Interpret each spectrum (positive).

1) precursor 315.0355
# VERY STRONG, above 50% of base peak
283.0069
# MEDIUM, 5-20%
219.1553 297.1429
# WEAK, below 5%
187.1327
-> Reads as inorganic or metal-containing ion. This scan alone may not settle the call. Estimated probability 0.76. RT 2.5 min.

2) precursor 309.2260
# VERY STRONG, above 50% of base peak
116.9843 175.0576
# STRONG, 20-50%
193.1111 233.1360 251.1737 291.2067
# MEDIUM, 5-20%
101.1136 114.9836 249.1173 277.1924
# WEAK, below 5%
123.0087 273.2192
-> The ion is C15H33O6+. This scan alone may not settle the call. Some main peaks are unassigned, so the spectrum may be mixed. RT 3.0 min.

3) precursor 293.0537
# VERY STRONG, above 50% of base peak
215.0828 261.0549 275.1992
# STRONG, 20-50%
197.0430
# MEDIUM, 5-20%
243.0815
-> Reads as inorganic or metal-containing ion. This scan alone may not settle the call. Estimated probability 0.78. RT 2.5 min.

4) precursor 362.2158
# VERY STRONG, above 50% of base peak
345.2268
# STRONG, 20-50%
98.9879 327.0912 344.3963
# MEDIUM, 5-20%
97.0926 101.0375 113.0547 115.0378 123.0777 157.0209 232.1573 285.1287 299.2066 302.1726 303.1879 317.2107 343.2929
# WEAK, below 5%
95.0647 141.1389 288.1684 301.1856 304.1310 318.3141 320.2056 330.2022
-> The ion is C17H32NO7+. This scan alone may not settle the call. Some main peaks are unassigned, so the spectrum may be mixed. RT 3.3 min.

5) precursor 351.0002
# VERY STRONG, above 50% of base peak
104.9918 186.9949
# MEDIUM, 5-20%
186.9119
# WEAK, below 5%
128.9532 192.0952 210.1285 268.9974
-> Likely salt cluster ion: C8H12O8Na5+. Estimated probability 0.97. RT 2.6 min.

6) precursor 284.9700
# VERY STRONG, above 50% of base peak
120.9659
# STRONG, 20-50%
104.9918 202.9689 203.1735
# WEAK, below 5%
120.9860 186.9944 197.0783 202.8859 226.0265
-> Likely salt cluster ion: C6H9O6Na3K+. Estimated probability 0.96. RT 2.7 min.

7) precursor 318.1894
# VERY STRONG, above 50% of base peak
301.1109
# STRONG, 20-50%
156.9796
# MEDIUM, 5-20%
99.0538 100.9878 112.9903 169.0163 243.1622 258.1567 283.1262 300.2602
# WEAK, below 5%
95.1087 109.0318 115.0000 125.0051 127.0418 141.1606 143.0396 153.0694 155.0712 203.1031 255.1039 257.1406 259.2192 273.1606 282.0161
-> The ion is C15H28NO6+. This scan alone may not settle the call. Some main peaks are unassigned, so the spectrum may be mixed. RT 3.2 min.

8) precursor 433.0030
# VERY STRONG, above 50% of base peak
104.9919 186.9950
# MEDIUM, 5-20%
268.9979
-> Likely salt cluster ion: C10H15O10Na6+. Estimated probability 0.87. RT 2.7 min.

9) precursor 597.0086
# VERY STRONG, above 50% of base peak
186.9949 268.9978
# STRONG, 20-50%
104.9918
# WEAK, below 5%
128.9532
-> Likely salt cluster ion: C14H21O14Na8+. Estimated probability 0.94. RT 2.7 min.

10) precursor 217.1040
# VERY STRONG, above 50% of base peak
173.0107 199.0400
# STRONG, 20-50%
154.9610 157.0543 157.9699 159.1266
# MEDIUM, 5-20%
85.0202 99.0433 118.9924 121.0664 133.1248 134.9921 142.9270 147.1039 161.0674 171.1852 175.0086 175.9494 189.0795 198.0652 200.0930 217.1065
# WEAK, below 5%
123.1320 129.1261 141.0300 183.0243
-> Unknown. RT 2.6 min.

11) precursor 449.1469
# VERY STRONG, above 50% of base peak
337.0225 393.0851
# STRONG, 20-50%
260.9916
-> Neutral losses: C4H8 to 393.0851. Candidate ion formulas, none certain: C20H25N4O6S+ (73% of fragment height). RT 3.1 min.

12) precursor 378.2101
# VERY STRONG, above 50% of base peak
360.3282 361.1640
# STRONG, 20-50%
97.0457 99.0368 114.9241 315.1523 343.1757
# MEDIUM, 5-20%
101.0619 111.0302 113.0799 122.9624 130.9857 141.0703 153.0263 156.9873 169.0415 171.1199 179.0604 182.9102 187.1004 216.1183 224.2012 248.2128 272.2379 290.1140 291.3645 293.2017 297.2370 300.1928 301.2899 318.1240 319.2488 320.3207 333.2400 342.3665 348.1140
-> Ion formula probably C17H32NO8+. This scan alone may not settle the call. Some main peaks are unassigned, so the spectrum may be mixed. RT 3.4 min.

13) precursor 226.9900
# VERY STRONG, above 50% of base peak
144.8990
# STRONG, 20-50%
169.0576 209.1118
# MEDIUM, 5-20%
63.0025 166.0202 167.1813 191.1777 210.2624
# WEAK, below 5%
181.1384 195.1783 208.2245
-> Reads as inorganic or metal-containing ion. This scan alone may not settle the call. Estimated probability 0.76. RT 2.8 min.

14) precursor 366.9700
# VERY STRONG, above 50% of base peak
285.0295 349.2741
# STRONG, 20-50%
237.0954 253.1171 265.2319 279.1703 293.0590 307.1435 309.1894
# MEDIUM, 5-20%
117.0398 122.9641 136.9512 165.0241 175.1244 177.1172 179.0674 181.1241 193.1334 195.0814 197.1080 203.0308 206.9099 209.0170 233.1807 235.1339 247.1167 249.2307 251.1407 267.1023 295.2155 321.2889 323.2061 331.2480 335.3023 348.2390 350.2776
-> Reads as inorganic or metal-containing ion. This scan alone may not settle the call. Estimated probability 0.77. RT 2.8 min.

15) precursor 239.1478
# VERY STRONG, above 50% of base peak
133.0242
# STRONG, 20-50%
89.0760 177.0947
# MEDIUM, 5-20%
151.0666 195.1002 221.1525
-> The ion is C10H23O6+. This scan alone may not settle the call. Some main peaks are unassigned, so the spectrum may be mixed. RT 2.4 min.

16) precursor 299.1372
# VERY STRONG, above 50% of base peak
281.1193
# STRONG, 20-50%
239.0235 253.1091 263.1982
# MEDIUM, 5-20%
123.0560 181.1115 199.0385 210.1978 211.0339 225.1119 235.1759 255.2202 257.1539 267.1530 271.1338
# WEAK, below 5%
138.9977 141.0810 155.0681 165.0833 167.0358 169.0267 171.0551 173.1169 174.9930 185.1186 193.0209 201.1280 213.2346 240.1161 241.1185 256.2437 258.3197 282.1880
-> Ion formula probably C17H19N2O3+. This scan alone may not settle the call. Some main peaks are unassigned, so the spectrum may be mixed. RT 3.0 min.

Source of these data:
Species: Homo sapiens
MS platform: LTQ Velos ETD
Method: LC-MS/MS lipidomics, positive mode
Clinical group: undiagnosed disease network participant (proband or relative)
Material: blood plasma
Project: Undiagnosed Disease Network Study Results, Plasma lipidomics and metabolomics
